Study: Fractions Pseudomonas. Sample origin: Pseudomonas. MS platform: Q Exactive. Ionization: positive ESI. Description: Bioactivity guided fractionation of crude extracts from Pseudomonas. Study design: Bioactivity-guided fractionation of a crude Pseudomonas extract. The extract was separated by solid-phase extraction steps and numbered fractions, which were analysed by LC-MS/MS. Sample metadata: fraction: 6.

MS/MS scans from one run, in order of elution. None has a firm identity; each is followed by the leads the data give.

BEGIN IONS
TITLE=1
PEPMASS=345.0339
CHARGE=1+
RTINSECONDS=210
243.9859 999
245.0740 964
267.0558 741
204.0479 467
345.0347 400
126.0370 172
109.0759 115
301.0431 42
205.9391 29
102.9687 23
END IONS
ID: Likely formula C14H14N2O3S2 ([M+Na]+, ion C14H14N2NaO3S2+). Confidence 0.83.
Annotated peaks: m/z 109.0759 C6H9N2+; m/z 126.0370 C6H8NS+; m/z 204.0479 C11H10NOS+ (loss of C3H4NNaO2S); m/z 243.9859 C10H7NNaOS2+ (loss of C4H7NO2); m/z 245.0740 C13H13N2OS+ (loss of CHNaO2S); m/z 267.0558 C13H12N2NaOS+ (loss of CH2O2S); m/z 301.0431 C13H14N2NaOS2+ (loss of CO2); m/z 345.0347 precursor
Chance of each structure for C14H14N2O3S2 [M+Na]+: CN1C(C(=O)O)CSC1c1csc(-c2ccccc2O)n1, p=0.42; something else, p=0.58

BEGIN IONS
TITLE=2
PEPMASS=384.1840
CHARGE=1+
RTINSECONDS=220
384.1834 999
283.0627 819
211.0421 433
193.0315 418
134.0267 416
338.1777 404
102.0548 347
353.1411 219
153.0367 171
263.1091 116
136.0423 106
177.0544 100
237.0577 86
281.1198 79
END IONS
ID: Best ion formula, uncertain: C19H30NO5S+. Confidence 0.65.
Annotated peaks: m/z 102.0548 C4H8NO2+; m/z 134.0267 C4H8NO2S+; m/z 136.0423 C4H10NO2S+; m/z 153.0367 C8H9OS+; m/z 177.0544 C10H9O3+; m/z 193.0315 C10H9O2S+ (loss of C9H21NO3); m/z 211.0421 C10H11O3S+ (loss of C9H19NO2); m/z 237.0577 C12H13O3S+ (loss of C7H17NO2); m/z 263.1091 C15H19O2S+ (loss of C4H11NO3); m/z 281.1198 C15H21O3S+ (loss of C4H9NO2); m/z 283.0627 C13H15O5S+ (loss of C6H15N); m/z 338.1777 C18H28NO3S+ (loss of CH2O2); m/z 353.1411 C18H25O5S+ (loss of CH5N); m/z 384.1834 precursor

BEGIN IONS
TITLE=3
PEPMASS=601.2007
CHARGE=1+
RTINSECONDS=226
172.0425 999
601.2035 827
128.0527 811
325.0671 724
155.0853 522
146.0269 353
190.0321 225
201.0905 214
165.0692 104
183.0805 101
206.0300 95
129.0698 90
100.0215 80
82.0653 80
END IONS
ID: Best ion formula, uncertain: C30H37N2O7S2+. Confidence 0.66.
Annotated peaks: m/z 82.0653 C5H8N+; m/z 100.0215 C4H6NS+; m/z 128.0527 C6H10NS+; m/z 129.0698 C10H9+; m/z 146.0269 C5H8NO2S+; m/z 155.0853 C12H11+; m/z 172.0425 C7H10NO2S+; m/z 190.0321 C10H8NOS+; m/z 201.0905 C13H13O2+; m/z 601.2035 precursor

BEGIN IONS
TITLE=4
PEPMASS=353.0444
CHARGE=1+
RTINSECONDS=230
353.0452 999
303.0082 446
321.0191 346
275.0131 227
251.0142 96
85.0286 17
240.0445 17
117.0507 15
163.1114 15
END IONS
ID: Precursor loses CH4O to 321.0191. Ranked ion formulas (unconfirmed): C16H15Cl2N2O3+ (score 0.14, explains 95%). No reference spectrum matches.

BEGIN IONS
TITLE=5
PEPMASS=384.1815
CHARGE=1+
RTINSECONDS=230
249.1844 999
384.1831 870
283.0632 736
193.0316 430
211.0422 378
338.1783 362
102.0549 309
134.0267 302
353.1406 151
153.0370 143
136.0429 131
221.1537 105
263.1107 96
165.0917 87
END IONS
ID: Best ion formula, uncertain: C19H30NO5S+. Confidence 0.66.
Annotated peaks: m/z 102.0549 C4H8NO2+; m/z 134.0267 C4H8NO2S+; m/z 136.0429 C4H10NO2S+; m/z 153.0370 C8H9OS+; m/z 165.0917 C10H13O2+; m/z 193.0316 C10H9O2S+ (loss of C9H21NO3); m/z 211.0422 C10H11O3S+ (loss of C9H19NO2); m/z 221.1537 C14H21O2+ (loss of C5H9NO3S); m/z 249.1844 C16H25O2+ (loss of C3H5NO3S); m/z 263.1107 C15H19O2S+ (loss of C4H11NO3); m/z 283.0632 C13H15O5S+ (loss of C6H15N); m/z 338.1783 C18H28NO3S+ (loss of CH2O2); m/z 353.1406 C18H25O5S+ (loss of CH5N); m/z 384.1831 precursor

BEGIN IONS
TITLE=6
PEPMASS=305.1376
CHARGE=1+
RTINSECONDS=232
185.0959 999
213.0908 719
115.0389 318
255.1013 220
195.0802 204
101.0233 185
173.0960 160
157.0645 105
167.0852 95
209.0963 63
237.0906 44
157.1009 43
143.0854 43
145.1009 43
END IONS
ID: Likely formula C17H20O5 ([M+H]+, ion C17H21O5+). Confidence 0.85.
Annotated peaks: m/z 101.0233 C4H5O3+; m/z 115.0389 C5H7O3+ (loss of C12H14O2); m/z 143.0854 C11H11+ (loss of C6H10O5); m/z 145.1009 C11H13+ (loss of C6H8O5); m/z 157.0645 C11H9O+ (loss of C6H12O4); m/z 157.1009 C12H13+ (loss of C5H8O5); m/z 167.0852 C13H11+ (loss of C4H10O5); m/z 173.0960 C12H13O+ (loss of C5H8O4); m/z 185.0959 C13H13O+ (loss of C4H8O4); m/z 195.0802 C14H11O+ (loss of C3H10O4); m/z 209.0963 C15H13O+ (loss of C2H8O4); m/z 213.0908 C14H13O2+ (loss of C3H8O3); m/z 237.0906 C16H13O2+ (loss of CH8O3); m/z 255.1013 C16H15O3+ (loss of CH6O2)

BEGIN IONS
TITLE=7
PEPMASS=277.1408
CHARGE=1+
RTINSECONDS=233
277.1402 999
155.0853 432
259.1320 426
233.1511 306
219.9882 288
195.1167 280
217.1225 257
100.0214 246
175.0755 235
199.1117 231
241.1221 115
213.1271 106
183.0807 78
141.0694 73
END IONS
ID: Best ion formula, uncertain: C14H22NaO4+. Confidence 0.51.
Annotated peaks: m/z 141.0694 C11H9+ (loss of C3H13NaO4); m/z 155.0853 C12H11+ (loss of C2H11NaO4); m/z 175.0755 C11H11O2+ (loss of C3H11NaO2); m/z 199.1117 C14H15O+ (loss of H7NaO3); m/z 217.1225 C14H17O2+ (loss of H5NaO2); m/z 233.1511 C13H22NaO2+ (loss of CO2); m/z 277.1402 precursor

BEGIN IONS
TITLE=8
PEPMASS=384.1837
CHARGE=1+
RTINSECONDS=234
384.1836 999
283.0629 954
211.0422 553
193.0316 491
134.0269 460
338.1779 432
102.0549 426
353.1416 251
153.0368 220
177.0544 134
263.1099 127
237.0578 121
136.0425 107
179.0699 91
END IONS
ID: Best ion formula, uncertain: C19H30NO5S+. Confidence 0.65.
Annotated peaks: m/z 102.0549 C4H8NO2+; m/z 134.0269 C4H8NO2S+; m/z 136.0425 C4H10NO2S+; m/z 153.0368 C8H9OS+; m/z 177.0544 C10H9O3+; m/z 179.0699 C10H11O3+; m/z 193.0316 C10H9O2S+ (loss of C9H21NO3); m/z 211.0422 C10H11O3S+ (loss of C9H19NO2); m/z 237.0578 C12H13O3S+ (loss of C7H17NO2); m/z 263.1099 C15H19O2S+ (loss of C4H11NO3); m/z 283.0629 C13H15O5S+ (loss of C6H15N); m/z 338.1779 C18H28NO3S+ (loss of CH2O2); m/z 353.1416 C18H25O5S+ (loss of CH5N); m/z 384.1836 precursor

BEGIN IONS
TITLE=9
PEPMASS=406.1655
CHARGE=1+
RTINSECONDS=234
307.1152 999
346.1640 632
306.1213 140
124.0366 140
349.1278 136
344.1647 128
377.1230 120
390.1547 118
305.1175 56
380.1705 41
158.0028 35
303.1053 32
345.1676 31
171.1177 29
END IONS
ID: Best ion formula, uncertain: C19H29NNaO5S+. This ion alone may not settle the call.

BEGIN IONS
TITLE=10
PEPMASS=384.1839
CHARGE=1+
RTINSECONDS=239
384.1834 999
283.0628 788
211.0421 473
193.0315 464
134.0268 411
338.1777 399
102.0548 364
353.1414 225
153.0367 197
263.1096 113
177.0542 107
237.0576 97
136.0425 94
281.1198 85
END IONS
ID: Best ion formula, uncertain: C19H30NO5S+. Confidence 0.65.
Annotated peaks: m/z 102.0548 C4H8NO2+; m/z 134.0268 C4H8NO2S+; m/z 136.0425 C4H10NO2S+; m/z 153.0367 C8H9OS+; m/z 177.0542 C10H9O3+; m/z 193.0315 C10H9O2S+ (loss of C9H21NO3); m/z 211.0421 C10H11O3S+ (loss of C9H19NO2); m/z 237.0576 C12H13O3S+ (loss of C7H17NO2); m/z 263.1096 C15H19O2S+ (loss of C4H11NO3); m/z 281.1198 C15H21O3S+ (loss of C4H9NO2); m/z 283.0628 C13H15O5S+ (loss of C6H15N); m/z 338.1777 C18H28NO3S+ (loss of CH2O2); m/z 353.1414 C18H25O5S+ (loss of CH5N); m/z 384.1834 precursor

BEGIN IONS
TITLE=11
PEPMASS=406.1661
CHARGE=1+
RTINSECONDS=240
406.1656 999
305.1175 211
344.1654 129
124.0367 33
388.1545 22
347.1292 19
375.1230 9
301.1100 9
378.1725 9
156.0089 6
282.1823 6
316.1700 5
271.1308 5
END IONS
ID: Precursor loses H2O to 388.1545. Ranked ion formulas (unconfirmed): C19H29NNaO5S+ (score 0.20, explains 100%). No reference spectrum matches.

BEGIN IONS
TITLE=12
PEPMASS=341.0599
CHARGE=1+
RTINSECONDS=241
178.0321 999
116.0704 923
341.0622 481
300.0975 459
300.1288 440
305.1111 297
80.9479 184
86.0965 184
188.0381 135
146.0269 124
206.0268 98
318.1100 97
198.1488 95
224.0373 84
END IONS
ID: By mass alone: 116.0704 C5H10NO2+, 86.0965 C5H12N+. Often a marker: 86.0965 (leucine or isoleucine immonium); isomers are possible. Formula: undetermined. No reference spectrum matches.

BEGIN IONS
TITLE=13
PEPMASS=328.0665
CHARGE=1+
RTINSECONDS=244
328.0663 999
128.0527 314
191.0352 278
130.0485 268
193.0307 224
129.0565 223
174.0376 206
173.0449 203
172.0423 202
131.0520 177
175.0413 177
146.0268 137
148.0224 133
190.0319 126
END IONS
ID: Formula: undetermined. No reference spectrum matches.

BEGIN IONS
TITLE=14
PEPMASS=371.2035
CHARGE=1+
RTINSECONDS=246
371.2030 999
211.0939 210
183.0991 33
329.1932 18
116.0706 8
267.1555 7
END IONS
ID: Ranked ion formulas (unconfirmed): C17H32NaO7+ (score 0.38, explains 90%). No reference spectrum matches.

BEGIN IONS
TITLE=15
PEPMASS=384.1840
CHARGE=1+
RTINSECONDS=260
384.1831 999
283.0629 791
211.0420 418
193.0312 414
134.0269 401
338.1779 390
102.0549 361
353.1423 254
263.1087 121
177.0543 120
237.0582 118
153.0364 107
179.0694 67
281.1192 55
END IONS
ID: Best ion formula, uncertain: C19H30NO5S+. Confidence 0.65.
Annotated peaks: m/z 102.0549 C4H8NO2+; m/z 134.0269 C4H8NO2S+; m/z 153.0364 C8H9OS+; m/z 177.0543 C10H9O3+; m/z 179.0694 C10H11O3+; m/z 193.0312 C10H9O2S+ (loss of C9H21NO3); m/z 211.0420 C10H11O3S+ (loss of C9H19NO2); m/z 237.0582 C12H13O3S+ (loss of C7H17NO2); m/z 263.1087 C15H19O2S+ (loss of C4H11NO3); m/z 281.1192 C15H21O3S+ (loss of C4H9NO2); m/z 283.0629 C13H15O5S+ (loss of C6H15N); m/z 338.1779 C18H28NO3S+ (loss of CH2O2); m/z 353.1423 C18H25O5S+ (loss of CH5N); m/z 384.1831 precursor

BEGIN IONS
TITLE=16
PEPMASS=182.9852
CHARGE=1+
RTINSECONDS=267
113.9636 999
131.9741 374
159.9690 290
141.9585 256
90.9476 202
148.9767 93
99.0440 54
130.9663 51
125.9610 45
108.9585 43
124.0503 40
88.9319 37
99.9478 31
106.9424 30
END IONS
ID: Likely inorganic or metal-containing ion. Confidence 0.80.

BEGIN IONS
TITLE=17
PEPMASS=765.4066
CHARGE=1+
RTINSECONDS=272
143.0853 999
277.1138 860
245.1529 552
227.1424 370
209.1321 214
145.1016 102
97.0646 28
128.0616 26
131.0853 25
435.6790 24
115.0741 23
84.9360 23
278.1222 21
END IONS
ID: By mass alone: 145.1016 C11H13+, 143.0853 C11H11+. Formula: undetermined. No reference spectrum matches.

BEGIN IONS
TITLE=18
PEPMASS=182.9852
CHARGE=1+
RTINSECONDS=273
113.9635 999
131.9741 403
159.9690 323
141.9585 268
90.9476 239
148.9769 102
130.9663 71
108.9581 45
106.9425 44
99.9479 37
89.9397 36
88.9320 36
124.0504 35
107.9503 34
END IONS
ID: Likely inorganic or metal-containing ion. Confidence 0.80.

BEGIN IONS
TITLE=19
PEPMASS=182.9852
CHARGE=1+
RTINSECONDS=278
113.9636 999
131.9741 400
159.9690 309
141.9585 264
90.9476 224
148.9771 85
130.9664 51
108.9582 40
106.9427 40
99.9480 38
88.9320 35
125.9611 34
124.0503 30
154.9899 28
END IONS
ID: Likely inorganic or metal-containing ion. Confidence 0.80.

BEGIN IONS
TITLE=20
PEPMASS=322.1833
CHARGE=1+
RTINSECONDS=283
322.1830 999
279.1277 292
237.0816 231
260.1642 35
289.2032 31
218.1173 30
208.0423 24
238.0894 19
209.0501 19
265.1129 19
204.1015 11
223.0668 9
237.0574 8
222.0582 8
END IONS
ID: Best ion formula, uncertain: C18H28NO2S+. Confidence 0.53.
Annotated peaks: m/z 208.0423 C10H10NO2S+ (loss of C8H18); m/z 218.1173 C13H16NO2+ (loss of C5H12S); m/z 237.0816 C12H15NO2S+•; m/z 238.0894 C12H16NO2S+ (loss of C6H12); m/z 260.1642 C16H22NO2+ (loss of C2H6S); m/z 279.1277 C15H21NO2S+•; m/z 289.2032 C18H27NO2+•; m/z 322.1830 precursor

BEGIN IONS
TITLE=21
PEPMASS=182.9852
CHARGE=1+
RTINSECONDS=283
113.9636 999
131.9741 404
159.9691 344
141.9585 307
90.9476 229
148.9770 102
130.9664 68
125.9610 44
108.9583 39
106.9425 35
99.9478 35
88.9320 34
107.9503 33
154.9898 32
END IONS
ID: Likely inorganic or metal-containing ion. Confidence 0.80.

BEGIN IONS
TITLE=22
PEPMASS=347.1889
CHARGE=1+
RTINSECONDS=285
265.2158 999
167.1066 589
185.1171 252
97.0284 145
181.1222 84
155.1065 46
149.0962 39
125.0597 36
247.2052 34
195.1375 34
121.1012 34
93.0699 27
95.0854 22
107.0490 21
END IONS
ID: Best ion formula, uncertain: C17H31O5S+. Confidence 0.55.
Annotated peaks: m/z 97.0284 C5H5O2+; m/z 155.1065 C9H15O2+ (loss of C8H16O3S); m/z 167.1066 C10H15O2+ (loss of C7H16O3S); m/z 181.1222 C11H17O2+ (loss of C6H14O3S); m/z 185.1171 C10H17O3+ (loss of C7H14O2S); m/z 265.2158 C17H29O2+ (loss of H2O3S)

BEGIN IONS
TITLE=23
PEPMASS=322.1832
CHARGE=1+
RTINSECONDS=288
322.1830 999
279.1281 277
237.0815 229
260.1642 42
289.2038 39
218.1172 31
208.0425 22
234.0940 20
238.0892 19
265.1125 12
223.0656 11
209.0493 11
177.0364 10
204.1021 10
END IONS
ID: Best ion formula, uncertain: C18H28NO2S+. Confidence 0.53.
Annotated peaks: m/z 208.0425 C10H10NO2S+ (loss of C8H18); m/z 218.1172 C13H16NO2+ (loss of C5H12S); m/z 234.0940 C13H16NOS+ (loss of C5H12O); m/z 237.0815 C12H15NO2S+•; m/z 238.0892 C12H16NO2S+ (loss of C6H12); m/z 260.1642 C16H22NO2+ (loss of C2H6S); m/z 279.1281 C15H21NO2S+•; m/z 289.2038 C18H27NO2+•; m/z 322.1830 precursor

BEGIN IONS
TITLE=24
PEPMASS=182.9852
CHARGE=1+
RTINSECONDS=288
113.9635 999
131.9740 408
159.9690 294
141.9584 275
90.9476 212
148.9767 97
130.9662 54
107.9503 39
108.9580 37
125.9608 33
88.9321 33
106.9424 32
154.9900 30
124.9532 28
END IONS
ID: Probably not a sample metabolite as such: iron adduct ion, FeC5H7N2O2+. Confidence 0.91.

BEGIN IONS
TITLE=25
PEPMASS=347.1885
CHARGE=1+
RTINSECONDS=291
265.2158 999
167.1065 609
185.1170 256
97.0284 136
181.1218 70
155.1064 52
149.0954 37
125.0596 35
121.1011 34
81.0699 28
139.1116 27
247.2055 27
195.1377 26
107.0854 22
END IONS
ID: Best ion formula, uncertain: C17H31O5S+. Confidence 0.55.
Annotated peaks: m/z 97.0284 C5H5O2+; m/z 155.1064 C9H15O2+ (loss of C8H16O3S); m/z 167.1065 C10H15O2+ (loss of C7H16O3S); m/z 181.1218 C11H17O2+ (loss of C6H14O3S); m/z 185.1170 C10H17O3+ (loss of C7H14O2S); m/z 265.2158 C17H29O2+ (loss of H2O3S)

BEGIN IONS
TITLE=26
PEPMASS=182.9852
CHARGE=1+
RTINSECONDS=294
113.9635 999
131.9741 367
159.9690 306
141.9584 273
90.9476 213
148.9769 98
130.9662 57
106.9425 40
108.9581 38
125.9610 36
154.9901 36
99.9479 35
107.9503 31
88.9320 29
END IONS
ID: Probably not a sample metabolite as such: iron adduct ion, FeC5H7N2O2+. Confidence 0.91.

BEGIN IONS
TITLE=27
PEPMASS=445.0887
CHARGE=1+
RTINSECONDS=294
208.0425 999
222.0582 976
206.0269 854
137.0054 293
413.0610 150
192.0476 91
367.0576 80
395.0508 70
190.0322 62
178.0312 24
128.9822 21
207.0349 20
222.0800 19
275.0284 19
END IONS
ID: Best ion formula, uncertain: C21H21N2O5S2+. Confidence 0.84.
Annotated peaks: m/z 137.0054 C7H5OS+; m/z 190.0322 C10H8NOS+; m/z 192.0476 C10H10NOS+; m/z 206.0269 C10H8NO2S+; m/z 208.0425 C10H10NO2S+; m/z 222.0582 C11H12NO2S+; m/z 367.0576 C19H15N2O2S2+ (loss of C2H6O3); m/z 395.0508 C20H15N2O3S2+ (loss of CH6O2); m/z 413.0610 C20H17N2O4S2+ (loss of CH4O)

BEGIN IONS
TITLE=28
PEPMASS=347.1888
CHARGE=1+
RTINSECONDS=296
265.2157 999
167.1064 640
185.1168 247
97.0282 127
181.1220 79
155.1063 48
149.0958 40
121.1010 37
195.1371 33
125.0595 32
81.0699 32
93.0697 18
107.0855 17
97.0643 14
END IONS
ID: Best ion formula, uncertain: C17H31O5S+. Confidence 0.55.
Annotated peaks: m/z 97.0282 C5H5O2+; m/z 155.1063 C9H15O2+ (loss of C8H16O3S); m/z 167.1064 C10H15O2+ (loss of C7H16O3S); m/z 181.1220 C11H17O2+ (loss of C6H14O3S); m/z 185.1168 C10H17O3+ (loss of C7H14O2S); m/z 265.2157 C17H29O2+ (loss of H2O3S)

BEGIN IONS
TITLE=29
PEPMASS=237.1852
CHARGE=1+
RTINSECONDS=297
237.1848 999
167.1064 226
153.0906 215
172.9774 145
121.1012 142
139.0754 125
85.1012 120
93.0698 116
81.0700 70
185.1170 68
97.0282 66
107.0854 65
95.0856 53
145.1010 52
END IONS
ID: Likely formula C15H24O2 ([M+H]+, ion C15H25O2+). Confidence 0.70.
Annotated peaks: m/z 81.0700 C6H9+ (loss of C9H16O2); m/z 85.1012 C6H13+ (loss of C9H12O2); m/z 93.0698 C7H9+ (loss of C8H16O2); m/z 95.0856 C7H11+ (loss of C8H14O2); m/z 97.0282 C5H5O2+ (loss of C10H20); m/z 107.0854 C8H11+ (loss of C7H14O2); m/z 121.1012 C9H13+ (loss of C6H12O2); m/z 139.0754 C8H11O2+ (loss of C7H14); m/z 153.0906 C9H13O2+ (loss of C6H12); m/z 167.1064 C10H15O2+ (loss of C5H10); m/z 237.1848 precursor
